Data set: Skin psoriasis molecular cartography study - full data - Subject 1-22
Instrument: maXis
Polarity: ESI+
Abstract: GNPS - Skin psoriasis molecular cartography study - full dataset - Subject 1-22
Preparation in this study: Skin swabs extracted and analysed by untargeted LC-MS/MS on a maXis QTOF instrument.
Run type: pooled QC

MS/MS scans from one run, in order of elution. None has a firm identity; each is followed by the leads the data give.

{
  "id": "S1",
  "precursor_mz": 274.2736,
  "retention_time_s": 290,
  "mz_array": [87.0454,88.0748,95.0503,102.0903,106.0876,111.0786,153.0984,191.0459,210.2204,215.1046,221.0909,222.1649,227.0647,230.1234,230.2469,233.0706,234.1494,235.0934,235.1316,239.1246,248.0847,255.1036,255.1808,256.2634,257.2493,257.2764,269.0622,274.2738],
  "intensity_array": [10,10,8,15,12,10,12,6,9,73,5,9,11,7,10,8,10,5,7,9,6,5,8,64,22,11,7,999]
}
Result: Ion formula C16H36NO2+; adduct and structure open.

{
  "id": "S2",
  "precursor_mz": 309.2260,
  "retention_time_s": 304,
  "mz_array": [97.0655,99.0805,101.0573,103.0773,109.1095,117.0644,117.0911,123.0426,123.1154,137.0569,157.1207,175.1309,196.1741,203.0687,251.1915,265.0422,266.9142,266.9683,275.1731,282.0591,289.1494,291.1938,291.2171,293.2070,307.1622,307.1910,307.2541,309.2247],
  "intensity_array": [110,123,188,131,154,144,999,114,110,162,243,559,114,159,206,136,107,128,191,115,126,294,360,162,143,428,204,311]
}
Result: Mass differences fit H2O to 291.2171. Small ions: 97.0655 C6H9O+.

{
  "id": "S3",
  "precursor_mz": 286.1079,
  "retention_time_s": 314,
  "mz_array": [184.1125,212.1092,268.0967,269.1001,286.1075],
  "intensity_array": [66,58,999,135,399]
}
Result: [M+H]+ of C16H15NO4, probably Coumarin 343, O=C(O)c1cc2cc3c4c(c2oc1=O)CCCN4CCC3. Likely class: Coumarins and derivatives. (p = 0.82).
Ranked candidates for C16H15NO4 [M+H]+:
0.82 Coumarin 343, O=C(O)c1cc2cc3c4c(c2oc1=O)CCCN4CCC3
0.18 something else
Annotated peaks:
286.1075 = C16H16NO4+ precursor
268.0967 = C16H14NO3+
184.1125 = C13H14N+

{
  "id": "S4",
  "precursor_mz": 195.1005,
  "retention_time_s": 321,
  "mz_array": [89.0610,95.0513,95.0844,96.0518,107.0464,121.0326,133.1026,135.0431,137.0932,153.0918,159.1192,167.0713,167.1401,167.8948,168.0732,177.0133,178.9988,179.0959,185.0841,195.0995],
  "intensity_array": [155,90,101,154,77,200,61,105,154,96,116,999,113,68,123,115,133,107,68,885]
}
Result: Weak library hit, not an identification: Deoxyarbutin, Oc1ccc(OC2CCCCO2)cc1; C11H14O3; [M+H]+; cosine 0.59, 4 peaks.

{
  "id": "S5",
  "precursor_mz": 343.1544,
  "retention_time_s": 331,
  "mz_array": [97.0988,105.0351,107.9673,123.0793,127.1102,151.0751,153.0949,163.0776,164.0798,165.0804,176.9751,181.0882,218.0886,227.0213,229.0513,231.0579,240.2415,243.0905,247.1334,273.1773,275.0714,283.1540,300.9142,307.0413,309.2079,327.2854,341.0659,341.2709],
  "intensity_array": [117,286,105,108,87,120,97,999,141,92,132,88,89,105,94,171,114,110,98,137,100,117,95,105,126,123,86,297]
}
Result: Ion formula C20H23O5+; adduct and structure open. Some main peaks are unassigned, so the spectrum may be mixed.

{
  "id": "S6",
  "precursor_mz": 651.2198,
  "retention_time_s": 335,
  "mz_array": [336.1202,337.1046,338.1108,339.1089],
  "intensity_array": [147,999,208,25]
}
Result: Ranked ion formulas (unconfirmed): C38H35O10+, score 0.14.

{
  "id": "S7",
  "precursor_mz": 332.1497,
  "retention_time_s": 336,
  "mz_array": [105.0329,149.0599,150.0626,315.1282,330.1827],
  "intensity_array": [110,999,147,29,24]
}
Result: [M+NH4]+ of C18H18O5, probably Diethylene glycol dibenzoate, O=C(OCCOCCOC(=O)c1ccccc1)c1ccccc1. A better scan would help confirm this. (p = 0.73).
Ranked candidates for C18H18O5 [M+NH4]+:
0.73 Diethylene glycol dibenzoate, O=C(OCCOCCOC(=O)c1ccccc1)c1ccccc1
0.27 something else
Annotated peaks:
149.0599 = C9H9O2+ (*CCOC(=O)c1ccccc1)
105.0329 = C7H5O+ benzoyl

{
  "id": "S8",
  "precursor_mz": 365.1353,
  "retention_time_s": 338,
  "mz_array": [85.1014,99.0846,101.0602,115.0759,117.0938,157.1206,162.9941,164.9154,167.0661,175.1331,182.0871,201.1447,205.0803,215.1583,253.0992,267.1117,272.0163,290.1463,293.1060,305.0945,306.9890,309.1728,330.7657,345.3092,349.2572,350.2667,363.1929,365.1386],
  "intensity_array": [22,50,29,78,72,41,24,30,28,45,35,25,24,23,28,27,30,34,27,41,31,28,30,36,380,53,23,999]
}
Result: Small ions: 115.0759 C6H11O2+, 101.0602 C5H9O2+, 85.1014 C6H13+.

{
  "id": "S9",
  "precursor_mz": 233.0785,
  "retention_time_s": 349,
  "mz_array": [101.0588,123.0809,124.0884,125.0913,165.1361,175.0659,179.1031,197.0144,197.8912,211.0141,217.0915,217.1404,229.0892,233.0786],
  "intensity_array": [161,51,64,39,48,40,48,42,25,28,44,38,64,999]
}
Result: Ion formula probably C11H14NaO4+. A better scan would help confirm this.

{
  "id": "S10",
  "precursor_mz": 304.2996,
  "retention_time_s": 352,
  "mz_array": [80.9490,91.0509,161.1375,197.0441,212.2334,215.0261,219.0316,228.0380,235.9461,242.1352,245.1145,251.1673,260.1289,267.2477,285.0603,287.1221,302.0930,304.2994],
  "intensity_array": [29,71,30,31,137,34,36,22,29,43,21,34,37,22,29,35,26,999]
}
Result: Ion formula probably C21H38N+.

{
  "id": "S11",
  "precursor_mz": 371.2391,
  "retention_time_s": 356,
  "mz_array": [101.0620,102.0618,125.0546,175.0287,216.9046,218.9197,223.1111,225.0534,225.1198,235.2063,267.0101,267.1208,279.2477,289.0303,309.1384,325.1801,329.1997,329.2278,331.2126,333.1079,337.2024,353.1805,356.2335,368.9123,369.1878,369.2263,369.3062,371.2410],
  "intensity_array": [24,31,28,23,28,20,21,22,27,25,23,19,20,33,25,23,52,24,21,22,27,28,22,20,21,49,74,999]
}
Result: Mass differences fit C2H2O to 329.2278.

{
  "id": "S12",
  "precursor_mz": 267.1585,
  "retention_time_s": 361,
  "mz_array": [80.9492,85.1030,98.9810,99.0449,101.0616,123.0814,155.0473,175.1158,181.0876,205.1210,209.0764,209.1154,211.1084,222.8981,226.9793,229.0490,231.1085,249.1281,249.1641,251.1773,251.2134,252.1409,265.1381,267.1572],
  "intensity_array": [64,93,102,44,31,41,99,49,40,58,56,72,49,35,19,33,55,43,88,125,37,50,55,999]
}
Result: Ion formula probably C15H23O4+. A better scan would help confirm this.

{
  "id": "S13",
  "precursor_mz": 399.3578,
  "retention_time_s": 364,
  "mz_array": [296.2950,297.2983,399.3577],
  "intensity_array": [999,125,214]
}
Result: [M+H]+ of C23H46N2O3; probably pendecamaine, CCCCCCCCCCCCCCCC(=O)NCCC[N+](C)(C)CC(=O)[O-] or a near isomer. (p = 0.80).
Ranked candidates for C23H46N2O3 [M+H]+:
0.80 pendecamaine, CCCCCCCCCCCCCCCC(=O)NCCC[N+](C)(C)CC(=O)[O-]
0.20 something else
Annotated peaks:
399.3577 = C23H47N2O3+ precursor
296.2950 = C19H38NO+

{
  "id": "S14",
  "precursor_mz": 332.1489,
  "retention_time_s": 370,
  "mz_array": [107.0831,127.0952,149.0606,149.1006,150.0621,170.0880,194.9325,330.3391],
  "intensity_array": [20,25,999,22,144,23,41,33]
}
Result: [M+NH4]+ of C18H18O5, probably Diethylene glycol dibenzoate, O=C(OCCOCCOC(=O)c1ccccc1)c1ccccc1. A better scan would help confirm this. (p = 0.73).
Ranked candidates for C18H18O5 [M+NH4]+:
0.73 Diethylene glycol dibenzoate, O=C(OCCOCCOC(=O)c1ccccc1)c1ccccc1
0.27 something else
Annotated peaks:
149.0606 = C9H9O2+ (*CCOC(=O)c1ccccc1)

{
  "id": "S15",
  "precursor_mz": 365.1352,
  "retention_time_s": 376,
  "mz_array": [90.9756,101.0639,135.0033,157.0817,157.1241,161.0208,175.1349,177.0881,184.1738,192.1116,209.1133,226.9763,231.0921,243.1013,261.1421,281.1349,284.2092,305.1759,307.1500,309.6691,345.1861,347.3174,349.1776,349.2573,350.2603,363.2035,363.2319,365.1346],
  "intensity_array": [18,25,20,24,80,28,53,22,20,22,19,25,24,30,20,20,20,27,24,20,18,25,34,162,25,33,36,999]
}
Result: Ion formula probably C20H22NaO5+. A better scan would help confirm this.

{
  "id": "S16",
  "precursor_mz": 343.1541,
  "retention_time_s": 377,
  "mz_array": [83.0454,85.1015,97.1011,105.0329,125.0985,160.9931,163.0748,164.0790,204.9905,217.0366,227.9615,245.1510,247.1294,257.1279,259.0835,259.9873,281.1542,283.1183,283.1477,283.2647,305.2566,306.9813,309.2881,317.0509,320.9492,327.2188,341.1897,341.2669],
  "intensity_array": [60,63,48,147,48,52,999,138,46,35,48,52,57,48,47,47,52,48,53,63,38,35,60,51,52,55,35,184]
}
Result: [M+H]+ of C20H22O5; probably Di(propylene glycol) dibenzoate, CC(COCC(C)OC(=O)c1ccccc1)OC(=O)c1ccccc1 or a near isomer. (p = 0.75).
Ranked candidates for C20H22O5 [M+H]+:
0.47 Di(propylene glycol) dibenzoate, CC(COCC(C)OC(=O)c1ccccc1)OC(=O)c1ccccc1
0.03 2-(2-benzoyloxypropoxy)propyl benzoate, CC(COC(=O)c1ccccc1)OCC(C)OC(=O)c1ccccc1
0.50 something else
Annotated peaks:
281.1542 = C19H21O2+
163.0748 = C10H11O2+
105.0329 = C7H5O+
97.1011 = C7H13+
85.1015 = C6H13+

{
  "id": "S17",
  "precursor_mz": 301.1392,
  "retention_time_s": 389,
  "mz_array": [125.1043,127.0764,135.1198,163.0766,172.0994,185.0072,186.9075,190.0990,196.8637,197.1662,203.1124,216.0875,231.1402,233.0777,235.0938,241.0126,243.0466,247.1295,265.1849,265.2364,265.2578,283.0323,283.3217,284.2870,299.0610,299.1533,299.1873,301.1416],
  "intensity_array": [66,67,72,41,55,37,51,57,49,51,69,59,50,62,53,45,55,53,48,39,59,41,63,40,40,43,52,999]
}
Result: Ion formula probably C16H22NaO4+. A better scan would help confirm this.

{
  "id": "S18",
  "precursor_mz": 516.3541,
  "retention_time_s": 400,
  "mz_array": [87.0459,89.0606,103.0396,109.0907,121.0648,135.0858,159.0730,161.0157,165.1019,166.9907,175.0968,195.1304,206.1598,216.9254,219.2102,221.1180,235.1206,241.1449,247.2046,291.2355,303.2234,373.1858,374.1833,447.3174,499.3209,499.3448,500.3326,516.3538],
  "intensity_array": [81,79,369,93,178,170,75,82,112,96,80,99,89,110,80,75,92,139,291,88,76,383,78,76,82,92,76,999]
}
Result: Ion formula probably C24H54NO8S+. This spectrum alone may not be enough to confirm it.

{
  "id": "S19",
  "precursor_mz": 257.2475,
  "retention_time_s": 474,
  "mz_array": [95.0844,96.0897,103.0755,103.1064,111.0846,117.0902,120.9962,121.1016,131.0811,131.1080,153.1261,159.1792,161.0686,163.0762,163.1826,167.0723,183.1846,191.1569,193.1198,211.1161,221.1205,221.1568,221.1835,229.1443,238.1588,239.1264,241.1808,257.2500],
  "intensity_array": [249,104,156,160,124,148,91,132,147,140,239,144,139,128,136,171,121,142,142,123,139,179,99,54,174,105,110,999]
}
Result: Unassigned.
